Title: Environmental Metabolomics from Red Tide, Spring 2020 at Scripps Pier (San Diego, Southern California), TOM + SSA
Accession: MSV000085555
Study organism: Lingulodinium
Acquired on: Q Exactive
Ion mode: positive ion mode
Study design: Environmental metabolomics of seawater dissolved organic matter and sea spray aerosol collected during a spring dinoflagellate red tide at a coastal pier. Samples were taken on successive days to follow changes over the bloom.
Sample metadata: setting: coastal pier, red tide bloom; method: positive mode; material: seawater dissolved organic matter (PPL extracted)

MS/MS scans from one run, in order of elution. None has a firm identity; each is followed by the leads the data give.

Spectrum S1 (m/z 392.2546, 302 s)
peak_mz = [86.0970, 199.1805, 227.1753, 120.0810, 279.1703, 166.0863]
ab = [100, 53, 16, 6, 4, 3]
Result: [M+H]+ of C21H33N3O4; a weak lead is Leu-Leu-Phe, CC(C)CC(N)C(=O)NC(CC(C)C)C(=O)NC(Cc1ccccc1)C(=O)O or something close to it. Class: Polypeptides.
Candidates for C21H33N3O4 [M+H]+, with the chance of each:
- Leu-Leu-Phe, CC(C)CC(N)C(=O)NC(CC(C)C)C(=O)NC(Cc1ccccc1)C(=O)O: 0.21
- Ile-Leu-Phe, CCC(C)C(N)C(=O)NC(CC(C)C)C(=O)NC(Cc1ccccc1)C(=O)O: 0.05
- Leu-Ile-Phe, CCC(C)C(NC(=O)C(N)CC(C)C)C(=O)NC(Cc1ccccc1)C(=O)O: 0.05
- Ile-Ile-Phe, CCC(C)C(N)C(=O)NC(C(=O)NC(Cc1ccccc1)C(=O)O)C(C)CC: 0.04
- something else: 0.65
Fragment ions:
- 279.1703 C15H23N2O3+
- 227.1753 C12H23N2O2+
- 199.1805 C11H23N2O+
- 86.0970 C5H12N+

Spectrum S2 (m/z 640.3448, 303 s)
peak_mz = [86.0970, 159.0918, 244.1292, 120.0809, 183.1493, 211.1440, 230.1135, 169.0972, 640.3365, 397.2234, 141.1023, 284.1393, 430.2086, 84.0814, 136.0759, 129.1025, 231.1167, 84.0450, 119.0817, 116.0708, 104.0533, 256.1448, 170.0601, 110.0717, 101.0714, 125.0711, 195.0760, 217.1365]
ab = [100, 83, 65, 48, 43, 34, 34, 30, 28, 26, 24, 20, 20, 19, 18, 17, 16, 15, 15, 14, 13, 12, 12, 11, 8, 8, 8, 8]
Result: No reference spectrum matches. No formula scored well. Fragments with one fitting formula: 169.0972 C8H13N2O2+, 159.0918 C10H11N2+, 141.1023 C7H13N2O+, 136.0759 C8H10NO+, 125.0711 C6H9N2O+, 119.0817 C4H11N2O2+, 116.0708 C5H10NO2+, 110.0717 C5H8N3+, 101.0714 C4H9N2O+, 86.0970 C5H12N+, 84.0814 C5H10N+, 84.0450 C4H6NO+.

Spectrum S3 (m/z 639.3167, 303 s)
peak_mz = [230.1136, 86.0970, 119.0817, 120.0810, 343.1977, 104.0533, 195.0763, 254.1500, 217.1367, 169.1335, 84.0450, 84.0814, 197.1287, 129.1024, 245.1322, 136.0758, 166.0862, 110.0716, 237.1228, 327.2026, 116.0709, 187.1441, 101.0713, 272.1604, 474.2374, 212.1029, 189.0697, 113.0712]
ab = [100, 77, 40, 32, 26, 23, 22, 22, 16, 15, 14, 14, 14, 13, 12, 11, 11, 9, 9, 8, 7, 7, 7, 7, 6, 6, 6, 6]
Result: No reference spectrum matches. Tentative formulas, best first: C29H47N6O8S+ (score 0.11, explains 100%). Fragments with one fitting formula: 169.1335 C9H17N2O+, 136.0758 C8H10NO+, 119.0817 C4H11N2O2+, 116.0709 C5H10NO2+, 113.0712 C5H9N2O+, 110.0716 C5H8N3+, 101.0713 C4H9N2O+, 86.0970 C5H12N+, 84.0814 C5H10N+, 84.0450 C4H6NO+.

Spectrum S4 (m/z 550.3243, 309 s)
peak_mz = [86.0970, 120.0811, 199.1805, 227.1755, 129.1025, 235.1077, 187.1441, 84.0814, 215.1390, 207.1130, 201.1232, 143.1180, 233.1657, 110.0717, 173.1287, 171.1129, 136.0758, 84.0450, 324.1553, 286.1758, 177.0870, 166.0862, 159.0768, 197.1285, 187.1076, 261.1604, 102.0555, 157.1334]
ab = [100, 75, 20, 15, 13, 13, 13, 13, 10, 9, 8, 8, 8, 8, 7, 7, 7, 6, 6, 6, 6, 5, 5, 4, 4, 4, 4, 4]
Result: Tentative composition C27H44N5O7+. This spectrum alone may not be enough to confirm it.
Fragment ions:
- 324.1553 C15H22N3O5+
- 286.1758 C13H24N3O4+
- 261.1604 C15H21N2O2+
- 235.1077 C12H15N2O3+
- 233.1657 C14H21N2O+
- 227.1755 C12H23N2O2+
- 215.1390 C10H19N2O3+
- 207.1130 C11H15N2O2+
- 201.1232 C9H17N2O3+
- 199.1805 C11H23N2O+
- 197.1285 C10H17N2O2+
- 187.1441 C9H19N2O2+
- 187.1076 C8H15N2O3+
- 177.0870 C6H13N2O4+
- 173.1287 C8H17N2O2+
- 171.1129 C8H15N2O2+
- 166.0862 C9H12NO2+
- 159.0768 C6H11N2O3+
- 157.1334 C8H17N2O+
- 143.1180 C7H15N2O+
- 136.0758 C8H10NO+
- 110.0717 C5H8N3+
- 102.0555 C4H8NO2+
- 86.0970 C5H12N+
- 84.0814 C5H10N+
- 84.0450 C4H6NO+

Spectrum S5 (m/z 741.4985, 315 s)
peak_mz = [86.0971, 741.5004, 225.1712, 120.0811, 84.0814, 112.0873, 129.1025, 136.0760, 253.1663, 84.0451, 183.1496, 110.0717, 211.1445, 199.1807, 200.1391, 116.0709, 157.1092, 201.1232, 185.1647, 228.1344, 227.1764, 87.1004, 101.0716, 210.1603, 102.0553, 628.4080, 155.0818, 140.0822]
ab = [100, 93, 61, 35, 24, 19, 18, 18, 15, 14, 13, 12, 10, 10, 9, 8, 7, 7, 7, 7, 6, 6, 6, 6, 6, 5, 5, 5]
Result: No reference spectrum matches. Tentative formulas, best first: C38H69N4O10+ (score 0.21, explains 100%); C42H69N4O5S+ (score 0.10, explains 100%). Fragments with one fitting formula: 157.1092 C6H13N4O+, 155.0818 C7H11N2O2+, 140.0822 C6H10N3O+, 136.0760 C8H10NO+, 116.0709 C5H10NO2+, 112.0873 C5H10N3+, 110.0717 C5H8N3+, 102.0553 C4H8NO2+, 101.0716 C4H9N2O+, 86.0971 C5H12N+, 84.0814 C5H10N+, 84.0451 C4H6NO+.

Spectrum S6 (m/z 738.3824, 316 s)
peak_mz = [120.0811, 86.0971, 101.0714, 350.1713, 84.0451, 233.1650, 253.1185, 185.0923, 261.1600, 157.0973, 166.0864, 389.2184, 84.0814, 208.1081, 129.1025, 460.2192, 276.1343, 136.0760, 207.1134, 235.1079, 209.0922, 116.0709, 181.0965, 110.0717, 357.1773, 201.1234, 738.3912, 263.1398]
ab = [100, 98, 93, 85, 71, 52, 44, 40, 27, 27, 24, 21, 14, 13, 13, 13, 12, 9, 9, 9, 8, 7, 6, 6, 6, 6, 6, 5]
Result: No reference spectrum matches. No formula scored well. Fragments with one fitting formula: 157.0973 C7H13N2O2+, 136.0760 C8H10NO+, 116.0709 C5H10NO2+, 110.0717 C5H8N3+, 101.0714 C4H9N2O+, 86.0971 C5H12N+, 84.0814 C5H10N+, 84.0451 C4H6NO+.

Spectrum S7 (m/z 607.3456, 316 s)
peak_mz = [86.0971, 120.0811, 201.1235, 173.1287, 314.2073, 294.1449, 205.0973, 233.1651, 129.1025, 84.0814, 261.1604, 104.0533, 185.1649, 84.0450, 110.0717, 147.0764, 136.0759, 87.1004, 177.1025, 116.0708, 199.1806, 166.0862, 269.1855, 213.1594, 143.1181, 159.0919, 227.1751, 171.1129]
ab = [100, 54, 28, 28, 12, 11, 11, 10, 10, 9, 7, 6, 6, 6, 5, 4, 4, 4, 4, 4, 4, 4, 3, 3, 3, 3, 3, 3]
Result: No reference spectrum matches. No formula scored well. Fragments with one fitting formula: 173.1287 C8H17N2O2+, 110.0717 C5H8N3+, 86.0971 C5H12N+, 84.0814 C5H10N+, 84.0450 C4H6NO+.

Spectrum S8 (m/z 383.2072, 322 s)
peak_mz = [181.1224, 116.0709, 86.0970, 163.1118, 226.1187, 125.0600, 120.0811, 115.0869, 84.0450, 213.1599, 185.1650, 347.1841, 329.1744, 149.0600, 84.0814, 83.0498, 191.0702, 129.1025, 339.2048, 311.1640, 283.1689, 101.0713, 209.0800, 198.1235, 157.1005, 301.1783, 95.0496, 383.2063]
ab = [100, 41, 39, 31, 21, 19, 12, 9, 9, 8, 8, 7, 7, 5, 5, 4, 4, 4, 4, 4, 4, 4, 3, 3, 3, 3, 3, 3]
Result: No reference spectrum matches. Tentative formulas, best first: C21H27N4O3+ (score 0.82, explains 94%). The first would be C21H26N4O3 as [M+H]+. Assuming C21H27N4O3+: assigned ions: 226.1187 C10H16N3O3+, 213.1599 C11H21N2O2+, 191.0702 C11H11O3+, 185.1650 C10H21N2O+, 181.1224 C11H17O2+, 163.1118 C11H15O+, 149.0600 C9H9O2+, 125.0600 C7H9O2+, 116.0709 C5H10NO2+, 115.0869 C5H11N2O+, 86.0970 C5H12N+, 84.0814 C5H10N+, 84.0450 C4H6NO+, 83.0498 C5H7O+.

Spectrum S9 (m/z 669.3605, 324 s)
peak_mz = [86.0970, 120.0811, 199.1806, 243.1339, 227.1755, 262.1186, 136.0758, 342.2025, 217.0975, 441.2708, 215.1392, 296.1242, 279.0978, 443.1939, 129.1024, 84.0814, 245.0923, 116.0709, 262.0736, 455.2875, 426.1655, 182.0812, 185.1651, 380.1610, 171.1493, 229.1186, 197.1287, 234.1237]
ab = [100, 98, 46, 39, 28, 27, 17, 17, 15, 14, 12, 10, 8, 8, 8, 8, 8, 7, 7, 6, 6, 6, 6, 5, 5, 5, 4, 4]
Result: Likely formula C34H48N6O8 ([M+H]+, ion C34H49N6O8+).
Fragment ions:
- 455.2875 C22H39N4O6+
- 443.1939 C22H27N4O6+
- 441.2708 C21H37N4O6+
- 380.1610 C21H22N3O4+
- 342.2025 C16H28N3O5+
- 296.1242 C13H18N3O5+
- 279.0978 C13H15N2O5+
- 262.1186 C13H16N3O3+
- 262.0736 C14H8N5O+
- 245.0923 C13H13N2O3+
- 243.1339 C11H19N2O4+
- 234.1237 C12H16N3O2+
- 229.1186 C10H17N2O4+
- 227.1755 C12H23N2O2+
- 217.0975 C12H13N2O2+
- 215.1392 C10H19N2O3+
- 199.1806 C11H23N2O+
- 197.1287 C10H17N2O2+
- 185.1651 C10H21N2O+
- 182.0812 C9H12NO3+
- 171.1493 C9H19N2O+
- 136.0758 C8H10NO+
- 116.0709 C5H10NO2+
- 86.0970 C5H12N+
- 84.0814 C5H10N+

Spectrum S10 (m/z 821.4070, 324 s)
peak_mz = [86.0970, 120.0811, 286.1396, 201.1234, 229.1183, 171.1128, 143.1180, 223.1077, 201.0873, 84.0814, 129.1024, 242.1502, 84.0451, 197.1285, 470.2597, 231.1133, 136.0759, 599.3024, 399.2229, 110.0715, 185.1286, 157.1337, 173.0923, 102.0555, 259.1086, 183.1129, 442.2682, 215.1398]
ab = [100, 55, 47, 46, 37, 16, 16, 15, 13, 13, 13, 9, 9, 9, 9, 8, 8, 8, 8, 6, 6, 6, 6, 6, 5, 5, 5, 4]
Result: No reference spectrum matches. No formula scored well. Fragments with one fitting formula: 173.0923 C7H13N2O3+, 171.1128 C8H15N2O2+, 157.1337 C8H17N2O+, 143.1180 C7H15N2O+, 136.0759 C8H10NO+, 110.0715 C5H8N3+, 102.0555 C4H8NO2+, 86.0970 C5H12N+, 84.0814 C5H10N+.

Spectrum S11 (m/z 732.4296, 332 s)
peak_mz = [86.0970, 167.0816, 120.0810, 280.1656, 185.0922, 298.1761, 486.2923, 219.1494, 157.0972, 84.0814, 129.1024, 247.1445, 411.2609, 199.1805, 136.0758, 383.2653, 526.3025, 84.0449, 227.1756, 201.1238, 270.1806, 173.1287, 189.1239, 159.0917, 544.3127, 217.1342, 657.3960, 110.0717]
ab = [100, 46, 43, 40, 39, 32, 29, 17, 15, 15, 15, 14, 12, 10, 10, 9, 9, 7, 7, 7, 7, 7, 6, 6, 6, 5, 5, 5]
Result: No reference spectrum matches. No formula scored well. Fragments with one fitting formula: 173.1287 C8H17N2O2+, 167.0816 C8H11N2O2+, 159.0917 C10H11N2+, 157.0972 C7H13N2O2+, 136.0758 C8H10NO+, 110.0717 C5H8N3+, 86.0970 C5H12N+, 84.0814 C5H10N+, 84.0449 C4H6NO+.

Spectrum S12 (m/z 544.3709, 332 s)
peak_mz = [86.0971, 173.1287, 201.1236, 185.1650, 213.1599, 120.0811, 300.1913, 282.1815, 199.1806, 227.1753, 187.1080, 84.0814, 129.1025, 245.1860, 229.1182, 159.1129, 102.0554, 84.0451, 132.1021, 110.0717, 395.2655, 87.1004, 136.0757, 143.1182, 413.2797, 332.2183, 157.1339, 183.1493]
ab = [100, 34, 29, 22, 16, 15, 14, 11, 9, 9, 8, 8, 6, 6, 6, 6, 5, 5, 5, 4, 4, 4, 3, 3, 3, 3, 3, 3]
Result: Tentative composition C26H50N5O7+. This ion alone may not settle the call.
Fragment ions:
- 300.1913 C14H26N3O4+
- 282.1815 C14H24N3O3+
- 245.1860 C12H25N2O3+
- 229.1182 C10H17N2O4+
- 227.1753 C12H23N2O2+
- 213.1599 C11H21N2O2+
- 201.1236 C9H17N2O3+
- 199.1806 C11H23N2O+
- 187.1080 C8H15N2O3+
- 185.1650 C10H21N2O+
- 173.1287 C8H17N2O2+
- 159.1129 C7H15N2O2+
- 132.1021 C6H14NO2+
- 110.0717 C5H8N3+
- 102.0554 C4H8NO2+
- 86.0971 C5H12N+
- 84.0814 C5H10N+
- 84.0451 C4H6NO+

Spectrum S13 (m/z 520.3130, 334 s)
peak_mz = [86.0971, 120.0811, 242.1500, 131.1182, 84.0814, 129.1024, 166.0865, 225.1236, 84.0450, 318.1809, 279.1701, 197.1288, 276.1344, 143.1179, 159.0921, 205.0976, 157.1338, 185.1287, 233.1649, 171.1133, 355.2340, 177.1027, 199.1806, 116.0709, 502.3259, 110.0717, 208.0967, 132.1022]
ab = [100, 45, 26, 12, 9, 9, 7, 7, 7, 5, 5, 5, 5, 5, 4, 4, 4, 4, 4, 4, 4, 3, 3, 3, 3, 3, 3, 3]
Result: Tentative composition C26H42N5O6+. This ion alone may not settle the call.
Fragment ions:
- 318.1809 C17H24N3O3+
- 279.1701 C15H23N2O3+
- 276.1344 C14H18N3O3+
- 242.1500 C11H20N3O3+
- 225.1236 C11H17N2O3+
- 205.0976 C11H13N2O2+
- 197.1288 C10H17N2O2+
- 166.0865 C9H12NO2+
- 159.0921 C10H11N2+
- 157.1338 C8H17N2O+
- 143.1179 C7H15N2O+
- 131.1182 C6H15N2O+
- 86.0971 C5H12N+
- 84.0814 C5H10N+
- 84.0450 C4H6NO+

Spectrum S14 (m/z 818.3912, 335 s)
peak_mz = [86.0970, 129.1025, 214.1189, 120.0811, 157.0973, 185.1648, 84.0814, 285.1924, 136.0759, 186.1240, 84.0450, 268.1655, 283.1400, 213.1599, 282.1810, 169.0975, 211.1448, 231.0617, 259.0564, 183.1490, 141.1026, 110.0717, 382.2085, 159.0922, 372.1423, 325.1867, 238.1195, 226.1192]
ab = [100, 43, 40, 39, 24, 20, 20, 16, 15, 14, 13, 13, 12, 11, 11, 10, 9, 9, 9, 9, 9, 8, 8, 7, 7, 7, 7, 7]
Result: Tentative composition C42H56N7O8S+.
Fragment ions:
- 382.2085 C17H28N5O5+
- 285.1924 C13H25N4O3+
- 282.1810 C14H24N3O3+
- 268.1655 C13H22N3O3+
- 259.0564 C9H11N2O7+
- 238.1195 C11H16N3O3+
- 231.0617 C8H11N2O6+
- 226.1192 C10H16N3O3+
- 214.1189 C9H16N3O3+
- 213.1599 C11H21N2O2+
- 211.1448 C11H19N2O2+
- 186.1240 C8H16N3O2+
- 185.1648 C10H21N2O+
- 183.1490 C10H19N2O+
- 169.0975 C8H13N2O2+
- 159.0922 C10H11N2+
- 157.0973 C7H13N2O2+
- 141.1026 C7H13N2O+
- 136.0759 C8H10NO+
- 110.0717 C5H8N3+
- 86.0970 C5H12N+
- 84.0814 C5H10N+
- 84.0450 C4H6NO+

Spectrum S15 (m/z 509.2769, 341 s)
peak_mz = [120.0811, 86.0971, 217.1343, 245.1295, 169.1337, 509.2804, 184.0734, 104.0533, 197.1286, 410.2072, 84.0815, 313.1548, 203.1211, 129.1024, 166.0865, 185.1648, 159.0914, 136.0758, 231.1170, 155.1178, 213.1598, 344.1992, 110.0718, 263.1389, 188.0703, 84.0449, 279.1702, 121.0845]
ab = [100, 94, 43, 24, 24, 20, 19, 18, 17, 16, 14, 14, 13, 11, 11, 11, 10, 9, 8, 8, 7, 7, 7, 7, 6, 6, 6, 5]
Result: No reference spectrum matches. No formula scored well. Fragments with one fitting formula: 169.1337 C9H17N2O+, 155.1178 C8H15N2O+, 136.0758 C8H10NO+, 110.0718 C5H8N3+, 86.0971 C5H12N+, 84.0815 C5H10N+, 84.0449 C4H6NO+.

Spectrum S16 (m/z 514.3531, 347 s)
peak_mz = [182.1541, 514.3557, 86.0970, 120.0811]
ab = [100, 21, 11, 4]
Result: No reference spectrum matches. Tentative formulas, best first: C31H48NO5+ (score 0.82, explains 93%). Assuming C31H48NO5+: main product ions: 182.1541 C11H20NO+, 86.0970 C5H12N+.

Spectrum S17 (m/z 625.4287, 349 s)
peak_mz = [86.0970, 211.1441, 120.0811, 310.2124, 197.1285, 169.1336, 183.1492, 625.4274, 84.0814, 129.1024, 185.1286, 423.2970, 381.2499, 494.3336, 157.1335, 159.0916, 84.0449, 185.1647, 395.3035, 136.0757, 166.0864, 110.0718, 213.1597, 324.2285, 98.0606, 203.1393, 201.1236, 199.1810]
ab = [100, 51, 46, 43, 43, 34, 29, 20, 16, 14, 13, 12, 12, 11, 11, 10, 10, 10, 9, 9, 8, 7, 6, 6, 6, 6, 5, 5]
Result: Likely formula C31H56N6O7 ([M+H]+, ion C31H57N6O7+).
Fragment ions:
- 625.4274 C31H57N6O7+ precursor
- 494.3336 C25H44N5O5+
- 423.2970 C22H39N4O4+
- 381.2499 C19H33N4O4+
- 324.2285 C17H30N3O3+
- 310.2124 C16H28N3O3+
- 213.1597 C11H21N2O2+
- 211.1441 C11H19N2O2+
- 203.1393 C9H19N2O3+
- 201.1236 C9H17N2O3+
- 199.1810 C11H23N2O+
- 197.1285 C10H17N2O2+
- 185.1647 C10H21N2O+
- 185.1286 C9H17N2O2+
- 183.1492 C10H19N2O+
- 169.1336 C9H17N2O+
- 166.0864 C9H12NO2+
- 159.0916 C10H11N2+
- 157.1335 C8H17N2O+
- 136.0757 C8H10NO+
- 110.0718 C5H8N3+
- 98.0606 C5H8NO+
- 86.0970 C5H12N+
- 84.0814 C5H10N+
- 84.0449 C4H6NO+

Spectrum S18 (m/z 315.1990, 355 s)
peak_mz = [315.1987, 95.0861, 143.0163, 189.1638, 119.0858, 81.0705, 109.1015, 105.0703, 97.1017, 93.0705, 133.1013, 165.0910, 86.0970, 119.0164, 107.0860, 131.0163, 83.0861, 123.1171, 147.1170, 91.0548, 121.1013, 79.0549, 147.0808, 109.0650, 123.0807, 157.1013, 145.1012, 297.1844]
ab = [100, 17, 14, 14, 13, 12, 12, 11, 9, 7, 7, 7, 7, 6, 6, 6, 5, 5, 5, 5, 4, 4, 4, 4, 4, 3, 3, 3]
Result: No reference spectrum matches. No formula scored well. Fragments with one fitting formula: 123.1171 C9H15+, 123.0807 C8H11O+, 121.1013 C9H13+, 109.1015 C8H13+, 109.0650 C7H9O+, 107.0860 C8H11+, 105.0703 C8H9+, 97.1017 C7H13+, 95.0861 C7H11+, 93.0705 C7H9+, 91.0548 C7H7+, 86.0970 C5H12N+, 83.0861 C6H11+, 81.0705 C6H9+, 79.0549 C6H7+.

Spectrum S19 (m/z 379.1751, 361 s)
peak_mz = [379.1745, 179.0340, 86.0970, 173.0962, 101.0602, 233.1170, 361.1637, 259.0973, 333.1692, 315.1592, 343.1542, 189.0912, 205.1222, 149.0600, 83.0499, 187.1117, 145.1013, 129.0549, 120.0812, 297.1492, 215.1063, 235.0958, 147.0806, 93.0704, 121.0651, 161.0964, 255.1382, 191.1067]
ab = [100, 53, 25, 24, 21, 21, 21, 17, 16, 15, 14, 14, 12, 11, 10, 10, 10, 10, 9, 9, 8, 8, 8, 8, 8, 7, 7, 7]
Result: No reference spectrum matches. No formula scored well. Neutral losses: 2 H2O to 343.1542, CH2O2 + H2O to 315.1592, C6H10O4 to 233.1170. Fragments with one fitting formula: 145.1013 C11H13+, 129.0549 C6H9O3+, 121.0651 C8H9O+, 101.0602 C5H9O2+, 93.0704 C7H9+, 86.0970 C5H12N+.
